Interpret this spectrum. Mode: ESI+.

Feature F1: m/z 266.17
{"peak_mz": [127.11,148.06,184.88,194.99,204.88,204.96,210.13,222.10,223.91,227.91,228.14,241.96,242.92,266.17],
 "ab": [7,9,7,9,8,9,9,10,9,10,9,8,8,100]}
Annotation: Composition C13H25NNaO3+; not identified further. Another ion of the same compound would help confirm this. Elutes at 582 s.

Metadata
Mass spectrometer: maXis
Study design: Microbial isolates (bacteria, fungi, cyanobacteria) were cultured from a Peltigera hymenina lichen on different agar media and extracted for LC-MS/MS. The data were co-networked with lichen scrape spectra to assign molecules to producer microbes.
Run type: medium control
Dataset: Lichen isolates
MassIVE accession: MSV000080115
